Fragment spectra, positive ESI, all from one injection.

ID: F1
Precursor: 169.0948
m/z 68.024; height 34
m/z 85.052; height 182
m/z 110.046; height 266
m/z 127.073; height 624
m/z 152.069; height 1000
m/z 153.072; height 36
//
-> [M+H]+ of C4H8N8; best candidate, uncertain: 2-(4,6-diamino-1,3,5-triazin-2-yl)guanidine, NC(N)=Nc1nc(N)nc(N)n1. Confidence 0.67. RT = 19 s.
Ranked candidates for C4H8N8 [M+H]+: 2-(4,6-diamino-1,3,5-triazin-2-yl)guanidine, NC(N)=Nc1nc(N)nc(N)n1 0.67 | something else 0.33

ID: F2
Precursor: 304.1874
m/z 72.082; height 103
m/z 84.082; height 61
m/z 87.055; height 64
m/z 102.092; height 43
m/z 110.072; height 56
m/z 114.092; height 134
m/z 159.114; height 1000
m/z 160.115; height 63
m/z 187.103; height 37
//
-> Tentatively Ser-Val-Val, CC(C)C(NC(=O)C(NC(=O)C(N)CO)C(C)C)C(=O)O or a related isomer (C13H25N3O5, [M+H]+). Confidence 0.64. RT = 53 s.
Ranked candidates for C13H25N3O5 [M+H]+: Ser-Val-Val, CC(C)C(NC(=O)C(NC(=O)C(N)CO)C(C)C)C(=O)O 0.64 | something else 0.36
Annotated peaks: 159.114 C7H15N2O2+ | 114.092 C6H12NO+ | 110.072 C5H8N3+ | 102.092 C5H12NO+ | 87.055 C3H7N2O+ | 84.082 C5H10N+ | 72.082 C4H10N+

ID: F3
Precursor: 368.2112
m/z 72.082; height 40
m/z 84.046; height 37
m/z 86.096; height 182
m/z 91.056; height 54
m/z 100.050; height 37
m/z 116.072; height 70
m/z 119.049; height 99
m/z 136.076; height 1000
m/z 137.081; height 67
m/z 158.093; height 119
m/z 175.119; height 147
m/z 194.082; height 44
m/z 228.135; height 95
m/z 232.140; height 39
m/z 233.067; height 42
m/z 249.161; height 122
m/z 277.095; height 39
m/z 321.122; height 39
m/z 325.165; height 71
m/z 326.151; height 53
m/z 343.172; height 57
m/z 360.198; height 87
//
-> Small ions: 136.076 C8H10NO+, 116.072 C5H10NO2+, 86.096 C5H12N+. Commonly read as 136.076 (tyrosine immonium), 86.096 (leucine or isoleucine immonium), though other structures fit. Formula: undetermined. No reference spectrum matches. RT = 134 s

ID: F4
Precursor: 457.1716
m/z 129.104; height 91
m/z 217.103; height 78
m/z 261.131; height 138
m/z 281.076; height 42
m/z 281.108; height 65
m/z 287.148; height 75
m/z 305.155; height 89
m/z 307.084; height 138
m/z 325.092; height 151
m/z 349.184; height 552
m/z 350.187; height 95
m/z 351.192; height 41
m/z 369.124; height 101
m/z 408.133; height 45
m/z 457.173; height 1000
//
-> Formula: undetermined. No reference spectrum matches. RT = 149 s

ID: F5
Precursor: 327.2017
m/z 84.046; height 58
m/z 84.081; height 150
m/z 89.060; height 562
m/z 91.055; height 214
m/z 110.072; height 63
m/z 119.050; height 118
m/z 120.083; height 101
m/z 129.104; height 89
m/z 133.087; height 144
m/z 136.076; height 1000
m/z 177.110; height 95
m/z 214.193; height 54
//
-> Small ions: 133.087 C6H13O3+, 91.055 C7H7+, 89.060 C4H9O2+, 84.081 C5H10N+. Commonly read as 91.055 (benzyl or tropylium), 89.060 (polyethylene glycol unit), though other structures fit. Formula: undetermined. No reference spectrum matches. RT = 159 s

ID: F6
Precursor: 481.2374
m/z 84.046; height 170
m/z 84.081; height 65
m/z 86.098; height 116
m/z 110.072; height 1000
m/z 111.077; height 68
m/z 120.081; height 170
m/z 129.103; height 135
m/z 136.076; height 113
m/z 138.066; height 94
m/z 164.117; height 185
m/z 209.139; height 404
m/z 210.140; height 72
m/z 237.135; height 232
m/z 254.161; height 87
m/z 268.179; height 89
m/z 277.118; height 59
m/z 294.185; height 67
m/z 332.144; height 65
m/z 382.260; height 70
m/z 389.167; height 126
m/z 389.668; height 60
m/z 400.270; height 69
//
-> Small ions: 138.066 C6H8N3O+, 129.103 C6H13N2O+, 120.081 C8H10N+, 110.072 C5H8N3+, 84.081 C5H10N+, 84.046 C4H6NO+. Commonly read as 120.081 (phenylalanine immonium), 110.072 (histidine immonium), 84.046 (glutamate or glutamine fragment), though other structures fit. Formula: undetermined. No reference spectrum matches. RT = 163 s

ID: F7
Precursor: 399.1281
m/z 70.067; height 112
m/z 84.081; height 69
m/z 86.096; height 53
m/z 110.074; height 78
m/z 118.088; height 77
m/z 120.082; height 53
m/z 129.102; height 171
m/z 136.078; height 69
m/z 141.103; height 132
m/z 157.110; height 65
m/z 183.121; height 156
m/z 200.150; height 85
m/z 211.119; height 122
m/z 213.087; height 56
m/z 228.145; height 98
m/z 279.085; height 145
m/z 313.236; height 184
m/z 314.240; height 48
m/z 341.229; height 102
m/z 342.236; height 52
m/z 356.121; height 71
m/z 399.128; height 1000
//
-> The ion is C17H20N4NaO6+. A better scan would help confirm this. RT = 170 s

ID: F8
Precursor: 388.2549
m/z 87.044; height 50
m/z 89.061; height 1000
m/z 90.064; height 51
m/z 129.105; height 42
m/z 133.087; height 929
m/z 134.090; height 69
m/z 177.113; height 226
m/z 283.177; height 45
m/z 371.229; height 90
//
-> The ion is C16H38NO9+. Likely class: Organooxygen compounds. Confidence 1.00. RT = 171 s.
Annotated peaks: 371.229 C16H35O9+ loss of NH3 | 283.177 C12H27O7+ | 177.113 C8H17O4+ | 133.087 C6H13O3+ | 87.044 C4H7O2+

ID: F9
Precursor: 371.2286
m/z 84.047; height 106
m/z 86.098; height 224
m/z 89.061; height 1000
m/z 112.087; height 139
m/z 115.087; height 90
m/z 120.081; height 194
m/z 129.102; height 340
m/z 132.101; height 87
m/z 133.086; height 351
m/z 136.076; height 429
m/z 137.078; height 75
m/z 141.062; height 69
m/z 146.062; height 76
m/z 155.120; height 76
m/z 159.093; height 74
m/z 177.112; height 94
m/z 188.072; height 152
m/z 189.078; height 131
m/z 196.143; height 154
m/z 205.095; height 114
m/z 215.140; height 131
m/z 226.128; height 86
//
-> Small ions: 136.076 C8H10NO+, 120.081 C8H10N+, 115.087 C5H11N2O+, 112.087 C5H10N3+, 89.061 C4H9O2+. Commonly read as 136.076 (tyrosine immonium), 120.081 (phenylalanine immonium), 89.061 (polyethylene glycol unit), though other structures fit. Formula: undetermined. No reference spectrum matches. RT = 172 s

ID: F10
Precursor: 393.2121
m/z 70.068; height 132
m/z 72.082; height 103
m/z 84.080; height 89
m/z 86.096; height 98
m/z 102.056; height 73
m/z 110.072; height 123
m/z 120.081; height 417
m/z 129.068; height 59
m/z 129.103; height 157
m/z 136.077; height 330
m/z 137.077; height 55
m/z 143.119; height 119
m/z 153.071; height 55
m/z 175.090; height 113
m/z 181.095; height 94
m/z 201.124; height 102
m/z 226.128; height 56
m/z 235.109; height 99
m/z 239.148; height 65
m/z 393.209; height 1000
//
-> Small ions: 143.119 C7H15N2O+, 136.077 C8H10NO+, 129.103 C6H13N2O+, 120.081 C8H10N+, 102.056 C4H8NO2+, 86.096 C5H12N+, 84.080 C5H10N+, 72.082 C4H10N+. Commonly read as 136.077 (tyrosine immonium), 120.081 (phenylalanine immonium), 86.096 (leucine or isoleucine immonium), though other structures fit. Formula: undetermined. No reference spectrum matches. RT = 175 s

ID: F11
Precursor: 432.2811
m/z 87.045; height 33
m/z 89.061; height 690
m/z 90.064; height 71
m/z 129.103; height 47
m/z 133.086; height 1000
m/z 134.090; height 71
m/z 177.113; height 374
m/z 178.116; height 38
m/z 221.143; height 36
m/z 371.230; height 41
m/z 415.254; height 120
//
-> Likely Nonaethylene glycol, OCCOCCOCCOCCOCCOCCOCCOCCOCCO (C18H38O10, [M+NH4]+). Likely class: Organooxygen compounds. Confidence 0.87. RT = 180 s.
Ranked candidates for C18H38O10 [M+NH4]+: Nonaethylene glycol, OCCOCCOCCOCCOCCOCCOCCOCCOCCO 0.87 | something else 0.13
Annotated peaks: 415.254 C18H39O10+ loss of NH3 | 371.230 C16H35O9+ loss of C2H7NO | 177.113 C8H17O4+ | 133.086 C6H13O3+ | 89.061 C4H9O2+

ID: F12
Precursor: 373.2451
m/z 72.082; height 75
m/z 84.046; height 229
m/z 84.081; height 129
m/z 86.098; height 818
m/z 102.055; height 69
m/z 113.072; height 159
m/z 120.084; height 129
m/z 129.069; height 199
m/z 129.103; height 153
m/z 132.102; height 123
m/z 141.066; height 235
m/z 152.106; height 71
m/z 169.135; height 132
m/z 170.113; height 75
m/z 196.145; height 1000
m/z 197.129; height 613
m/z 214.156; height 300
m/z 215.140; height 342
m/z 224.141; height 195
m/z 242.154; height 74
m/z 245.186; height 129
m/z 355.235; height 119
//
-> Tentatively Gln-Leu-Ile, CCC(C)C(NC(=O)C(CC(C)C)NC(=O)C(N)CCC(N)=O)C(=O)O or a related isomer (C17H32N4O5, [M+H]+). Confidence 0.52. RT = 180 s.
Ranked candidates for C17H32N4O5 [M+H]+: Gln-Ile-Leu, CCC(C)C(NC(=O)C(N)CCC(N)=O)C(=O)NC(CC(C)C)C(=O)O 0.13 | Gln-Leu-Leu, CC(C)CC(NC(=O)C(CC(C)C)NC(=O)C(N)CCC(N)=O)C(=O)O 0.12 | Gln-Leu-Ile, CCC(C)C(NC(=O)C(CC(C)C)NC(=O)C(N)CCC(N)=O)C(=O)O 0.08 | Gln-Ile-Ile, CCC(C)C(NC(=O)C(NC(=O)C(N)CCC(N)=O)C(C)CC)C(=O)O 0.06 | something else 0.61
Annotated peaks: 355.235 C17H31N4O4+ loss of H2O | 245.186 C12H25N2O3+ | 242.154 C16H20NO+ | 224.141 C11H18N3O2+ | 215.140 C10H19N2O3+ | 214.156 C10H20N3O2+ | 197.129 C10H17N2O2+ | 196.145 C10H18N3O+ | 169.135 C9H17N2O+ | 141.066 C6H9N2O2+ | 132.102 C6H14NO2+ | 129.103 C6H13N2O+ | 113.072 C5H9N2O+ | 102.055 C4H8NO2+ | 84.081 C5H10N+

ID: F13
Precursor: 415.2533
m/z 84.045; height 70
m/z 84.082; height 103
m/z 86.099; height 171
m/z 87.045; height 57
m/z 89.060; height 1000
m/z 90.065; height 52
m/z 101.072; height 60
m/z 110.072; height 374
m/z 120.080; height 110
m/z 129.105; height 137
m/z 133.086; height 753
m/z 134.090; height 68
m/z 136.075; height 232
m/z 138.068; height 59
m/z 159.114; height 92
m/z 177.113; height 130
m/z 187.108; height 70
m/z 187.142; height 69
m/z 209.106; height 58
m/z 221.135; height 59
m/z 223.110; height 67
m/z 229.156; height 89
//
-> Small ions: 133.086 C6H13O3+, 101.072 C4H9N2O+, 89.060 C4H9O2+, 87.045 C4H7O2+, 84.082 C5H10N+, 84.045 C4H6NO+. Commonly read as 133.086 (polyethylene glycol unit), 89.060 (polyethylene glycol unit), though other structures fit. Formula: undetermined. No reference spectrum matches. RT = 180 s

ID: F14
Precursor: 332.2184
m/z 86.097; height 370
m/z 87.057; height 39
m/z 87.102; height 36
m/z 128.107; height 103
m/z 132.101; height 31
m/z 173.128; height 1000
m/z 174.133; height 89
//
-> Tentatively Ser-Ile-Leu, CCC(C)C(NC(=O)C(N)CO)C(=O)NC(CC(C)C)C(=O)O or a related isomer (C15H29N3O5, [M+H]+). Likely class: Carboxylic acids and derivatives. Confidence 0.51. RT = 183 s.
Ranked candidates for C15H29N3O5 [M+H]+: Ser-Ile-Ile, CCC(C)C(NC(=O)C(NC(=O)C(N)CO)C(C)CC)C(=O)O 0.16 | Ser-Ile-Leu, CCC(C)C(NC(=O)C(N)CO)C(=O)NC(CC(C)C)C(=O)O 0.10 | Ser-Leu-Leu, CC(C)CC(NC(=O)C(CC(C)C)NC(=O)C(N)CO)C(=O)O 0.04 | Ser-Leu-Ile, CCC(C)C(NC(=O)C(CC(C)C)NC(=O)C(N)CO)C(=O)O 0.04 | something else 0.66
Annotated peaks: 173.128 C8H17N2O2+ | 128.107 C7H14NO+ | 86.097 C5H12N+

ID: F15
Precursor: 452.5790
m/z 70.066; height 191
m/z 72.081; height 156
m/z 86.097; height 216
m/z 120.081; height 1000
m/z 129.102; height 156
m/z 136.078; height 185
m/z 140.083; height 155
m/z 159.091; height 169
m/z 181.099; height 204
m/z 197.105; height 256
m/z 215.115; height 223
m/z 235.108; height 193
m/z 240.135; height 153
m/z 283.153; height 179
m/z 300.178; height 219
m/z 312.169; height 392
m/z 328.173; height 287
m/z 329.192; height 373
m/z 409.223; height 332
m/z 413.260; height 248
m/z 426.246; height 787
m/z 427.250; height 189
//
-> Small ions: 159.091 C10H11N2+, 120.081 C8H10N+, 86.097 C5H12N+, 72.081 C4H10N+, 70.066 C4H8N+. Commonly read as 159.091 (tryptophan immonium), 120.081 (phenylalanine immonium), 86.097 (leucine or isoleucine immonium), though other structures fit. Formula: undetermined. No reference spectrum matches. RT = 186 s

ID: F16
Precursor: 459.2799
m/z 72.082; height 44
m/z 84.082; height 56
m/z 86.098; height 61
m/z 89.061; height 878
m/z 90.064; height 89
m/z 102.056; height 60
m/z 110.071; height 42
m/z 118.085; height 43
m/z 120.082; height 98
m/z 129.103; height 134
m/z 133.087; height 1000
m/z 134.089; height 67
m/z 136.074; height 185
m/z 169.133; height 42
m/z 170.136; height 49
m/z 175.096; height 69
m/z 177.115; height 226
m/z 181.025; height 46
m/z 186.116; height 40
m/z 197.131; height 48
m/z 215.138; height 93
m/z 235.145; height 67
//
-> Small ions: 133.087 C6H13O3+, 129.103 C6H13N2O+, 120.082 C8H10N+, 84.082 C5H10N+. Commonly read as 133.087 (polyethylene glycol unit), though other structures fit. Formula: undetermined. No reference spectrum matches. RT = 188 s

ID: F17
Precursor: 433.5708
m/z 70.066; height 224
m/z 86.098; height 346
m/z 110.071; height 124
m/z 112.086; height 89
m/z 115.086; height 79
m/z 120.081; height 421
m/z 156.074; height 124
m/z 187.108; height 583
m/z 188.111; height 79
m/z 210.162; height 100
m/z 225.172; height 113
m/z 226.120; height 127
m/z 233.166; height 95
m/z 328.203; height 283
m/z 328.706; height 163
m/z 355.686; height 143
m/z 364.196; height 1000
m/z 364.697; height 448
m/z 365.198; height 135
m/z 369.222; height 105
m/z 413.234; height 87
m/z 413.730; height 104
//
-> Small ions: 120.081 C8H10N+, 110.071 C5H8N3+, 70.066 C4H8N+. Commonly read as 120.081 (phenylalanine immonium), 70.066 (proline immonium), though other structures fit. Formula: undetermined. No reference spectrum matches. RT = 188 s

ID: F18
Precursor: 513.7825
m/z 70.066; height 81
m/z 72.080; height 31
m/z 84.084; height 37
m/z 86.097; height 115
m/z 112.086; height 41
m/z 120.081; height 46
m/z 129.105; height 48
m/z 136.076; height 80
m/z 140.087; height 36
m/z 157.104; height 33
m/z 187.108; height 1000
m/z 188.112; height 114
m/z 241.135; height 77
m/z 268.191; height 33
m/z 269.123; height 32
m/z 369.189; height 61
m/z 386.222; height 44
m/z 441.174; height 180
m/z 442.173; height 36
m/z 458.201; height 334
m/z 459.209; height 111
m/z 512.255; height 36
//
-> Small ions: 86.097 C5H12N+, 70.066 C4H8N+. Formula: undetermined. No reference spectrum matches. RT = 189 s

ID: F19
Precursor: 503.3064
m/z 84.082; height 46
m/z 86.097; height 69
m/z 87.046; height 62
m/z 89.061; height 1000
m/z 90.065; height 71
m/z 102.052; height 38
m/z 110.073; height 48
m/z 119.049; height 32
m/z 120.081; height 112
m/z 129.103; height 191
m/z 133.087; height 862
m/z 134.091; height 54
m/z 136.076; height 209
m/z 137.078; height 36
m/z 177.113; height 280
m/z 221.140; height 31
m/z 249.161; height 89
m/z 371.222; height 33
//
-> Small ions: 133.087 C6H13O3+, 129.103 C6H13N2O+, 120.081 C8H10N+, 86.097 C5H12N+. Commonly read as 133.087 (polyethylene glycol unit), though other structures fit. Formula: undetermined. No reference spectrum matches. RT = 194 s

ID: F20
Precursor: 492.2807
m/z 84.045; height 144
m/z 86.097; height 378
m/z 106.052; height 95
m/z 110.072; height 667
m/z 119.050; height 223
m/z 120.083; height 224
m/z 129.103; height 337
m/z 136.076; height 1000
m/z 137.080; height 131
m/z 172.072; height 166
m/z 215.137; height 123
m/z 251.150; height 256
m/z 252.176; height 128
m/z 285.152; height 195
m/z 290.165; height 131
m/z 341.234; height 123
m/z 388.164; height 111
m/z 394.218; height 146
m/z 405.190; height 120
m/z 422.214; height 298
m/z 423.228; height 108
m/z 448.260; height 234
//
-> Small ions: 129.103 C6H13N2O+, 86.097 C5H12N+, 84.045 C4H6NO+. Commonly read as 86.097 (leucine or isoleucine immonium), though other structures fit. Formula: undetermined. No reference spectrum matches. RT = 195 s

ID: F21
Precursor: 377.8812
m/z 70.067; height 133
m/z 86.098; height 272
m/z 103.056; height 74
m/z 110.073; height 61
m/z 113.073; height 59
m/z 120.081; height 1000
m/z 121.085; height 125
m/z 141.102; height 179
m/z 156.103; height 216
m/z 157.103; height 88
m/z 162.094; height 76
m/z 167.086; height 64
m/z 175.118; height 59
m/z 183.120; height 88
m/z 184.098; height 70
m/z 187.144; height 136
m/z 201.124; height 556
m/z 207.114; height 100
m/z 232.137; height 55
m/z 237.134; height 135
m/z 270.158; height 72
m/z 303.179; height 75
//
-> Small ions: 156.103 C8H14NO2+, 120.081 C8H10N+. Commonly read as 120.081 (phenylalanine immonium), though other structures fit. Formula: undetermined. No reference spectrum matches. RT = 196 s

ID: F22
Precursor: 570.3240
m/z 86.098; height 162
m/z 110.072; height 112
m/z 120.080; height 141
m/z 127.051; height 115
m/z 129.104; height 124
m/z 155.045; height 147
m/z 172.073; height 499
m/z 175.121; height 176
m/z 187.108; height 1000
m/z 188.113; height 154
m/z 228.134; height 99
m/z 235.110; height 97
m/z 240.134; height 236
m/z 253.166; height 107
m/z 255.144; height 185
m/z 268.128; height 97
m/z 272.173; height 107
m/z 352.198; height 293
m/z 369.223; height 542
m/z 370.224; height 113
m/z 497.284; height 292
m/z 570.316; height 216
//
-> Ion formula probably C25H44N7O8+. This spectrum alone may not be enough to confirm it. Confidence 0.61. RT = 198 s.
Annotated peaks: 497.284 C23H39N5O7+• | 272.173 C11H22N5O3+ | 228.134 C10H18N3O3+ | 187.108 C8H15N2O3+ | 172.073 C6H10N3O3+ | 127.051 C5H7N2O2+ | 120.080 C8H10N+ | 110.072 C5H8N3+

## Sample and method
Organism: Homo sapiens
Instrument: maXis
Preparation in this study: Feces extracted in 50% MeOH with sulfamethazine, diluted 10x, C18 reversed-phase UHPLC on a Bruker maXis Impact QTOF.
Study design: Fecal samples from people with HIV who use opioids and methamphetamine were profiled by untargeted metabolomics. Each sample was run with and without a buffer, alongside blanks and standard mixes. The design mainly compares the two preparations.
Extract: 50% methanol
Treatment: with buffer
Clinical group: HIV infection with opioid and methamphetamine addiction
Method: C18 RP-UHPLC, Bruker maXis Impact
Material: feces
Title: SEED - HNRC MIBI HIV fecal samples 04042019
